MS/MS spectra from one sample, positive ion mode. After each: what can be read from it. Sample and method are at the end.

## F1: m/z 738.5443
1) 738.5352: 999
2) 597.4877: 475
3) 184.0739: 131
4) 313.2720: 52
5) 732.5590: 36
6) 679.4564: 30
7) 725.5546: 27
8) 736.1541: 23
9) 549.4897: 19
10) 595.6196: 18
Tentative formulas, best first: C42H77NO7P+ (78% of fragment height). Retention time: 6.0 min.

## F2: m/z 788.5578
1) 788.5584: 999 "C46H79NO7P+ (precursor)"
2) 184.0727: 197 "C5H15NO4P+"
3) 647.5047: 107
4) 730.5982: 77
5) 730.5757: 53
6) 729.4830: 49 "C43H70O7P+ (C3H9N lost)"
7) 605.4990: 27
8) 478.3250: 15
9) 524.2999: 13
10) 730.6311: 12
11) 729.5745: 10
12) 735.6470: 8
13) 408.6624: 8
14) 549.4869: 7
15) 528.5089: 7
16) 526.3180: 7
17) 185.0754: 6
18) 502.3212: 6
Ion formula probably C46H79NO7P+. This ion alone may not settle the call. Estimated probability 0.79. Retention time: 6.0 min.

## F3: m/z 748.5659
1) 748.5699: 999 "C44H79NO6P+ (precursor)"
2) 184.0741: 257 "C5H15NO4P+"
3) 691.0543: 66
4) 186.1017: 34
5) 607.4863: 31 "C37H68O4P+"
6) 185.0759: 30
7) 386.2770: 19
8) 546.5281: 15 "C36H68NO2+"
Likely the lipid LPC 36:5 (C44H80NO7P, [M+H-H2O]+). A better scan would help confirm this. Estimated probability 0.73. Retention time: 6.0 min.

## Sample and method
Study organism: Homo sapiens/Rattus norvegicus
Method: QTOF positive mode
Dataset: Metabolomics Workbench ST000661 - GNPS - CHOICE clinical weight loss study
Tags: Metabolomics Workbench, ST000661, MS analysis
